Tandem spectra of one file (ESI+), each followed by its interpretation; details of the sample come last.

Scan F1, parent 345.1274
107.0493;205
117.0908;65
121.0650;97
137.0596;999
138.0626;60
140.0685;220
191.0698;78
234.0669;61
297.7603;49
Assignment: Small ions: 121.0650 C8H9O+, 107.0493 C7H7O+. Ranked ion formulas (unconfirmed): C12H22N2NaO8+ (score 0.09, explains 87%). Eluted at 65 s.

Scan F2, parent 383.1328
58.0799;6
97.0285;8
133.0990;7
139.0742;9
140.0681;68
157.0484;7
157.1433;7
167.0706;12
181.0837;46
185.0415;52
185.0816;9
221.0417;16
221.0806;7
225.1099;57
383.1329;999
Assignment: Tentative composition C16H24NaO9+. (p = 0.66). Eluted at 66 s.
Assigned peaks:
  97.0285: C5H5O2+
  167.0706: C9H11O3+
  181.0837: C8H14NaO3+
  185.0415: C6H10NaO5+ (loss of C10H14O4)
  185.0816: C9H13O4+ (loss of C7H11NaO5)
  221.0417: C9H10NaO5+ (loss of C7H14O4)
  221.0806: C12H13O4+ (loss of C4H11NaO5)
  225.1099: C10H18NaO4+ (loss of C6H6O5)
  383.1329: C16H24NaO9+ (precursor)

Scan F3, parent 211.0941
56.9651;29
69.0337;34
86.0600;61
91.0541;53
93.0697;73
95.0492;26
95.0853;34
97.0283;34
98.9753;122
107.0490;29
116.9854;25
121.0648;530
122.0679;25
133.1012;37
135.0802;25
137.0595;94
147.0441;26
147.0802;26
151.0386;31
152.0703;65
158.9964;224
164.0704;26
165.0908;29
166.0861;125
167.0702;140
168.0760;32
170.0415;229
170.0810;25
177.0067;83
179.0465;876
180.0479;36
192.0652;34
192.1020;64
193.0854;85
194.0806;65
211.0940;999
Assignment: Small ions: 86.0600 C4H8NO+. Eluted at 67 s.

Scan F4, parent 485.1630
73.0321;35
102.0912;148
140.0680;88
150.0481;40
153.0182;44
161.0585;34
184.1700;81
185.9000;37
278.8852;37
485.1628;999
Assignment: Tentative composition C20H30NaO12+. Another ion of the same compound would help confirm this. Eluted at 68 s.

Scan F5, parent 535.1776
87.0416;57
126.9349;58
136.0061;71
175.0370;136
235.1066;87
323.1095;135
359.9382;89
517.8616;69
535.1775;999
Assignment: Tentative composition C24H32NaO12+. This scan alone may not settle the call. Eluted at 69 s.

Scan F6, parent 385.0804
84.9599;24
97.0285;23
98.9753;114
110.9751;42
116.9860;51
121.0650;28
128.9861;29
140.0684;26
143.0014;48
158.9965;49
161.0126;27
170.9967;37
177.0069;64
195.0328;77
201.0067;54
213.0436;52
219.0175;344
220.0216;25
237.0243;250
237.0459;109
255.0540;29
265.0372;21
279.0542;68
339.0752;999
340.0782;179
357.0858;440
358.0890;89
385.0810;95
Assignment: Precursor loses CO to 357.0858, CH2O2 to 339.0752. Ranked ion formulas (unconfirmed): C14H17N4O7S+ (score 0.41, explains 89%). Eluted at 69 s.

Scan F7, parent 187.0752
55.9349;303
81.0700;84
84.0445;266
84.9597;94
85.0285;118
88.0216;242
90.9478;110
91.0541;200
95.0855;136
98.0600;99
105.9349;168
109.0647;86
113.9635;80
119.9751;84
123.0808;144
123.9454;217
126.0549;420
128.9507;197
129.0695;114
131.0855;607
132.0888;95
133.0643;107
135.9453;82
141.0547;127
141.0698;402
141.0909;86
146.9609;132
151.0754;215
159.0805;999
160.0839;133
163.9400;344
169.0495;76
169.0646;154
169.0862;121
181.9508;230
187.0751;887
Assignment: Composition C12H11O2+; not identified further. Eluted at 71 s.

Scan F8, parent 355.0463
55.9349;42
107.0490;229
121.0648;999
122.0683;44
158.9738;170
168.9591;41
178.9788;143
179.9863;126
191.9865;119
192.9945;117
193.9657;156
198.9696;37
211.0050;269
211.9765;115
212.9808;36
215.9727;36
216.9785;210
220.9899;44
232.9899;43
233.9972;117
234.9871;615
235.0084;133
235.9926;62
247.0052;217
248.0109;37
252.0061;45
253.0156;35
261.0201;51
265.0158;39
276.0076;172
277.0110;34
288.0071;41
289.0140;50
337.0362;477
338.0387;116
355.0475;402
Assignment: Precursor loses H2O to 337.0362, C6H10O5 to 192.9945. Eluted at 72 s.

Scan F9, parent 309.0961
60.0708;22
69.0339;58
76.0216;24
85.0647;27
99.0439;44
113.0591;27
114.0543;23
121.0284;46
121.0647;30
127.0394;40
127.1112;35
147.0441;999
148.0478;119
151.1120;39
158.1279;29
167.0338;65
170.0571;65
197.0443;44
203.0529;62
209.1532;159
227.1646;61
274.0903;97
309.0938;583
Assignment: Tentative composition C13H18NaO7+. This scan alone may not settle the call. (p = 0.70). Eluted at 74 s.
Assigned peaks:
  69.0339: C4H5O+
  99.0439: C5H7O2+
  121.0284: C7H5O2+ (loss of C6H13NaO5)
  147.0441: C9H7O2+ (loss of C4H11NaO5)
  167.0338: C8H7O4+ (loss of C5H11NaO3)
  197.0443: C9H9O5+ (loss of C4H9NaO2)
  203.0529: C6H12NaO6+ (loss of C7H6O)
  309.0938: C13H18NaO7+ (precursor)

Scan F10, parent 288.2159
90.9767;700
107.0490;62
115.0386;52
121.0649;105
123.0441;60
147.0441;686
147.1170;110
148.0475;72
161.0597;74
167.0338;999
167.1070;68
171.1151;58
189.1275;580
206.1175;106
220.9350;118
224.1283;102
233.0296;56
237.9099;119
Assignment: Small ions: 115.0386 C5H7O3+. Eluted at 74 s.

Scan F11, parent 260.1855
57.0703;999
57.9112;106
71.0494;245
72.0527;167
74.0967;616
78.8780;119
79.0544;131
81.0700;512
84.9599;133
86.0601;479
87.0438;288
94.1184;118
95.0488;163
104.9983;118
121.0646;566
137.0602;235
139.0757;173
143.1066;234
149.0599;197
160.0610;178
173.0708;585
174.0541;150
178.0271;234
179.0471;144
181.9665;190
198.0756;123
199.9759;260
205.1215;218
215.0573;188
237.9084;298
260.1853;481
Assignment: Tentative composition C13H26NO4+. (p = 0.61). Eluted at 74 s.
Assigned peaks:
  57.0703: C4H9+
  71.0494: C4H7O+ (loss of C9H19NO3)
  74.0967: C4H12N+ (loss of C9H14O4)
  79.0544: C6H7+ (loss of C7H19NO4)
  81.0700: C6H9+ (loss of C7H17NO4)
  86.0601: C4H8NO+ (loss of C9H18O3)
  87.0438: C4H7O2+ (loss of C9H19NO2)
  95.0488: C6H7O+ (loss of C7H19NO3)
  121.0646: C8H9O+ (loss of C5H17NO3)
  139.0757: C8H11O2+ (loss of C5H15NO2)
  143.1066: C8H15O2+ (loss of C5H11NO2)
  160.0610: C6H10NO4+ (loss of C7H16)
  260.1853: C13H26NO4+ (precursor)

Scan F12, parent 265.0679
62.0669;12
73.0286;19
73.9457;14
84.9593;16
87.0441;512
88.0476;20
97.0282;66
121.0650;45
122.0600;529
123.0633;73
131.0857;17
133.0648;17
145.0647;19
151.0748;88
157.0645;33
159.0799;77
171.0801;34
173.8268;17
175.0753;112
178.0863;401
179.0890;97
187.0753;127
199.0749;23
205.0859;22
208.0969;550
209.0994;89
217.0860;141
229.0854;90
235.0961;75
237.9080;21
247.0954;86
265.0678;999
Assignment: Tentative composition C11H14NaO6+. Another ion of the same compound would help confirm this. Eluted at 75 s.

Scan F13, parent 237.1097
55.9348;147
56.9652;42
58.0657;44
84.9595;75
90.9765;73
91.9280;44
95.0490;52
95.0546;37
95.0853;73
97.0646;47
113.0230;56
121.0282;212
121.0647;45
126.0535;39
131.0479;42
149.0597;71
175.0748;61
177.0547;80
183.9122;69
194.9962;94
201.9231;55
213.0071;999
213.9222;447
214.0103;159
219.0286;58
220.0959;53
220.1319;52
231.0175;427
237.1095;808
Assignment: Small ions: 113.0230 C5H5O3+, 95.0853 C7H11+. Eluted at 77 s.

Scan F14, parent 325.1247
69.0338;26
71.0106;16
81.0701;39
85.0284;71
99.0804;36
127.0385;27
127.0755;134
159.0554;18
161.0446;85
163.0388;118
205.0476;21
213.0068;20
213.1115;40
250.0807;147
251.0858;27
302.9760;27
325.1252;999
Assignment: Tentative composition C14H22NaO7+. (p = 0.51). Eluted at 80 s.
Assigned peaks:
  69.0338: C4H5O+
  71.0106: CH4NaO2+
  81.0701: C6H9+
  85.0284: C4H5O2+
  99.0804: C6H11O+
  127.0385: C6H7O3+ (loss of C8H15NaO4)
  127.0755: C7H11O2+ (loss of C7H11NaO5)
  161.0446: C6H9O5+ (loss of C8H13NaO2)
  163.0388: C9H7O3+ (loss of C5H15NaO4)
  205.0476: C9H10NaO4+ (loss of C5H12O3)
  213.1115: C11H17O4+ (loss of C3H5NaO3)
  250.0807: C11H15NaO5+•
  325.1252: C14H22NaO7+ (precursor)

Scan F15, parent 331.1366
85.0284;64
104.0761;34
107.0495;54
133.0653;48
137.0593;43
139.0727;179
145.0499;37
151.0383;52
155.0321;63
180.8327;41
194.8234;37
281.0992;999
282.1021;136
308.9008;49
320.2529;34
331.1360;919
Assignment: Small ions: 107.0495 C7H7O+, 85.0284 C4H5O2+. Ranked ion formulas (unconfirmed): C13H24NaO8+ (score 0.40, explains 69%). Eluted at 81 s.

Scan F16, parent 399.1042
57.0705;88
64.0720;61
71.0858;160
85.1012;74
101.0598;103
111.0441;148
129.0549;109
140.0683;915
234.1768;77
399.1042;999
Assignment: Small ions: 129.0549 C6H9O3+, 85.1012 C6H13+, 71.0858 C5H11+, 57.0705 C4H9+. Eluted at 81 s.

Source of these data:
Sample origin: Mus musculus
MS platform: Q Exactive
Preparation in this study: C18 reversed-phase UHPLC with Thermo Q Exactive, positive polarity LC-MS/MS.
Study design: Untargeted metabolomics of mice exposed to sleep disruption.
Treatment: sleep disruption (group not specified)
Strain: C57BL/6N
Method: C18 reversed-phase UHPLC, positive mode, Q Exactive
Data set: ONR MouseStudy
Accession: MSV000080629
